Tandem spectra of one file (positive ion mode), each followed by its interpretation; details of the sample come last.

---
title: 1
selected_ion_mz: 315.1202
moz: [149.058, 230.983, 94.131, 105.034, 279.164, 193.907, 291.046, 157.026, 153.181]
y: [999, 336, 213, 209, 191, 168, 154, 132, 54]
label: ["C7H10NaO2+ (C9H10O3 lost)", null, null, "C7H5O+", null, null, null, "C8H6NaO2+ (C8H14O3 lost)", null]
Result: Ion formula probably C16H20NaO5+. Elutes at 75 s.

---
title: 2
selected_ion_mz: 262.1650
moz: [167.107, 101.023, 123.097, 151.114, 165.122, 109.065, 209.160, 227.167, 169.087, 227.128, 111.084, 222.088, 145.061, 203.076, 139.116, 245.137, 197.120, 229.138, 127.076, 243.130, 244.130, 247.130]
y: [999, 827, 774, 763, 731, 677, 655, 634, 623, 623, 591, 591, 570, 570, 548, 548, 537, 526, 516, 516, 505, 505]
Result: Ion formula probably C12H24NO5+. Some main peaks are unassigned, so the spectrum may be mixed. Elutes at 151 s.

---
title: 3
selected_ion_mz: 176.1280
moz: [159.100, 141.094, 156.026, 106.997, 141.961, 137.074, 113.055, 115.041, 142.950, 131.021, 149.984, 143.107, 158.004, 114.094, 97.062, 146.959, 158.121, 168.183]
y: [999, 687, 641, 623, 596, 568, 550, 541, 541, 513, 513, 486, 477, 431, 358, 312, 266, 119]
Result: Mass differences fit NH3 to 159.100. Small ions: 143.107 C8H15O2+. Elutes at 113 s.

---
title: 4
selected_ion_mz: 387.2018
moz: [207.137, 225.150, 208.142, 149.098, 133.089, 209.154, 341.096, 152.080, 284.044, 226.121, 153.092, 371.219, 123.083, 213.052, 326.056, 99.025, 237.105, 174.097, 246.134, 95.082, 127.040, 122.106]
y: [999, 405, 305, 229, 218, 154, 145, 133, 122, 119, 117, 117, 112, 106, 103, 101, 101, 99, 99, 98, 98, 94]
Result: Ion C19H31O8+, likely [M+H]+ of C19H30O8; structure open. Elutes at 151 s.

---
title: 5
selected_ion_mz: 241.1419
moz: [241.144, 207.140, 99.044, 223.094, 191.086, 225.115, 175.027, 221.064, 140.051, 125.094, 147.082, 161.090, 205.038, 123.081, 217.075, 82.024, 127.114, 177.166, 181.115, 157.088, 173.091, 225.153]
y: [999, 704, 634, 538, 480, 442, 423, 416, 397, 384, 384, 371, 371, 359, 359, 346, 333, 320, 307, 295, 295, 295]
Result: Small ions: 99.044 C5H7O2+. Elutes at 147 s.

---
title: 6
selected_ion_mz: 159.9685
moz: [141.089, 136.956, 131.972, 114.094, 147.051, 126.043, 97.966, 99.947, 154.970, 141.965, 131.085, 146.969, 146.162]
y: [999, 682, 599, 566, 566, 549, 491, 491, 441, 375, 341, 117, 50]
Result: Mass differences fit C2H4O2 to 99.947. Elutes at 96 s.

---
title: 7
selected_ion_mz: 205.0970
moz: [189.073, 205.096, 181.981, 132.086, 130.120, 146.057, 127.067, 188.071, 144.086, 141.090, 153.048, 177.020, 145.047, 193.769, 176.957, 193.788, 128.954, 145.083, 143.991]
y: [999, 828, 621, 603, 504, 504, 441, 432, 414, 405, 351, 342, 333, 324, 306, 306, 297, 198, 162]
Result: Ion formula probably C11H13N2O2+. Some main peaks are unassigned, so the spectrum may be mixed. Elutes at 96 s.

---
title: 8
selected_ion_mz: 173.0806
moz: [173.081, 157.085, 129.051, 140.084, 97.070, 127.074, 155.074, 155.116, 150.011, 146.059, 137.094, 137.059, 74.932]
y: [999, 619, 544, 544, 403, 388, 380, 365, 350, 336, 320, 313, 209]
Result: Ion formula probably C8H13O4+. Elutes at 120 s.

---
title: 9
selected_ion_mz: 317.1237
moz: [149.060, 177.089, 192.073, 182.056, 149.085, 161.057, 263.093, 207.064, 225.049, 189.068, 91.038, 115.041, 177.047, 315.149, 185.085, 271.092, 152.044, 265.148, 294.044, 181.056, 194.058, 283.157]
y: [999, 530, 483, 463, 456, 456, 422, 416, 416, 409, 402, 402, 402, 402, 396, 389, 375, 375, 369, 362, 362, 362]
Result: Ion formula probably C14H21O8+. Some main peaks are unassigned, so the spectrum may be mixed. Elutes at 135 s.

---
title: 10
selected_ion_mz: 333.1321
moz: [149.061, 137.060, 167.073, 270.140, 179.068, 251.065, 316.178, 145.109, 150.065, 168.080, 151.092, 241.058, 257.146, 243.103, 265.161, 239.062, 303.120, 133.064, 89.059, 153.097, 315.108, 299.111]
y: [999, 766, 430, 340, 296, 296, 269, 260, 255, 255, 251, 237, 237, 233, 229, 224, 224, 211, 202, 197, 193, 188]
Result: Ion formula probably C18H21O6+. A better scan would help confirm this. Some main peaks are unassigned, so the spectrum may be mixed. Elutes at 141 s.

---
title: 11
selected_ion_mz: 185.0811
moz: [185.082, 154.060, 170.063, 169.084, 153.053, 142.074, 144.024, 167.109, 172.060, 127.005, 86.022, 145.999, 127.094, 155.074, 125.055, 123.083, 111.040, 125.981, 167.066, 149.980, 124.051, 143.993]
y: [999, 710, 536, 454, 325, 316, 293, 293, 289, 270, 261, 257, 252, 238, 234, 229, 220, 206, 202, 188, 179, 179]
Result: Mass differences fit HNCO to 142.074. Elutes at 138 s.

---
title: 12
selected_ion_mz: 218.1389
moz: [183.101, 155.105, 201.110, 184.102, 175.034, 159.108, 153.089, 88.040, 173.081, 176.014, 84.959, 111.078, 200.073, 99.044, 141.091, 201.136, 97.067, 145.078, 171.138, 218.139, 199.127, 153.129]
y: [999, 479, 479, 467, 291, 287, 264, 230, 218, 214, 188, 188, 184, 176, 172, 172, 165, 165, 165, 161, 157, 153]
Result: Ion formula C10H20NO4+; adduct and structure open. Some main peaks are unassigned, so the spectrum may be mixed. Elutes at 128 s.

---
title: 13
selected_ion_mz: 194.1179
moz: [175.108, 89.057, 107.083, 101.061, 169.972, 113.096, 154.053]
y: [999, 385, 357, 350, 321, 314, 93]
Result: Ion formula probably C11H16NO2+. Some main peaks are unassigned, so the spectrum may be mixed. Elutes at 111 s.

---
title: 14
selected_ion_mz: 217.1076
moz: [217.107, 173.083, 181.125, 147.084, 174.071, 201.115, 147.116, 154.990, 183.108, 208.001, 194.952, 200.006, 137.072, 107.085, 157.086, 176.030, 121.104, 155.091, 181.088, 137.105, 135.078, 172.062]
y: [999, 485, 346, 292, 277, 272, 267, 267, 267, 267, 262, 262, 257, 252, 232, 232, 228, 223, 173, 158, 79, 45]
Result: Ion formula probably C10H17O5+. A better scan would help confirm this. Some main peaks are unassigned, so the spectrum may be mixed. Elutes at 147 s.

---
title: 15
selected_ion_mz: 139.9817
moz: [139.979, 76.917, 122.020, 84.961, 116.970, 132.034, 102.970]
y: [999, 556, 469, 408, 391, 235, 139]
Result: Likely inorganic or metal-containing ion. Elutes at 91 s.

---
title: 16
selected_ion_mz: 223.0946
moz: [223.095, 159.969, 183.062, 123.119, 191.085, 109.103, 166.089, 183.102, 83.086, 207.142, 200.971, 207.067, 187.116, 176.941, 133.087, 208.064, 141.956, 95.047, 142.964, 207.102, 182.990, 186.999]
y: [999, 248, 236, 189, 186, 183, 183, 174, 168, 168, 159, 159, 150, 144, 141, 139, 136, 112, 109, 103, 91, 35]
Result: Ion formula probably C10H16NaO4+. This ion alone may not settle the call. Elutes at 127 s.

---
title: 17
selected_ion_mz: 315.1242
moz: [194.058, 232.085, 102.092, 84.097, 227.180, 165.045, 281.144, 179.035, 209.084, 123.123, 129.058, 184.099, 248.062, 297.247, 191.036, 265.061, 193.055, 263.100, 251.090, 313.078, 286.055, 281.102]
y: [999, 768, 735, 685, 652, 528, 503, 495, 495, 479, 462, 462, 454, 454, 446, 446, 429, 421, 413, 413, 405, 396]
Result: Ion formula probably C18H19O5+. A better scan would help confirm this. Some main peaks are unassigned, so the spectrum may be mixed. Elutes at 139 s.

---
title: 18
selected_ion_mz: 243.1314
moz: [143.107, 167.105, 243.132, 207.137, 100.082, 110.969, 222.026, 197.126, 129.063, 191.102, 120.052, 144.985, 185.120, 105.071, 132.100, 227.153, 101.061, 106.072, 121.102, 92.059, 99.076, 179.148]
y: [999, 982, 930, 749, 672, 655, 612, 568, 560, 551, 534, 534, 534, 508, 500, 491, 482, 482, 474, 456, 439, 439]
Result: Mass differences fit CH2O2 to 197.126. Small ions: 143.107 C8H15O2+. Elutes at 144 s.

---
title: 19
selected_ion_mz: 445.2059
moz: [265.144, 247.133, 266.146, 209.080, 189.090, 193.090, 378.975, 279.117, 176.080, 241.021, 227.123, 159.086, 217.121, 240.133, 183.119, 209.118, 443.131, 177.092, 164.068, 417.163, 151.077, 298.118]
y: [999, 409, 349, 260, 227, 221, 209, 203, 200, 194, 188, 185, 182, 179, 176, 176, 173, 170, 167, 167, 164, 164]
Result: Ion formula C21H33O10+; adduct and structure open. A better scan would help confirm this. Some main peaks are unassigned, so the spectrum may be mixed. Elutes at 152 s.

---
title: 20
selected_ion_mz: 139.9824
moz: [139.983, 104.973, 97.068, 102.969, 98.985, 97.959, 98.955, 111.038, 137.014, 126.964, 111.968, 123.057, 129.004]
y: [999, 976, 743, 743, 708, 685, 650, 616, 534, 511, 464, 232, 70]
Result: Likely inorganic or metal-containing ion. Elutes at 64 s.

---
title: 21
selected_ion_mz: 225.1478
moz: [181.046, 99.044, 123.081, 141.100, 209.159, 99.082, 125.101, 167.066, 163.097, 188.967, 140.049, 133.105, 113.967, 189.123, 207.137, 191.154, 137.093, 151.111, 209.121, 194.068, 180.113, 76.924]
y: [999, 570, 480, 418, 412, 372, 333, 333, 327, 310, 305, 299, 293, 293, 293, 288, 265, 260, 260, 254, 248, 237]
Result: Ion formula probably C13H21O3+. A better scan would help confirm this. Some main peaks are unassigned, so the spectrum may be mixed. Elutes at 150 s.

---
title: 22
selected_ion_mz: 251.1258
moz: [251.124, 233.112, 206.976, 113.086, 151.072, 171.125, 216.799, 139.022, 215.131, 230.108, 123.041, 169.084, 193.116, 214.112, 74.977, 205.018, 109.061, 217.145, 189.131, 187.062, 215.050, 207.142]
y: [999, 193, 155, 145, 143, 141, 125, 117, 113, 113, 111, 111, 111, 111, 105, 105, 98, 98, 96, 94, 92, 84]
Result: Ion formula probably C12H20NaO4+. A better scan would help confirm this. Elutes at 145 s.

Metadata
Sample origin: Homo sapiens
MS platform: maXis
Material: skin swab
Method: C18 reverse phase, ESI positive, maXis
Clinical group: healthy
Extract: ethanol-water (1:1)
Project: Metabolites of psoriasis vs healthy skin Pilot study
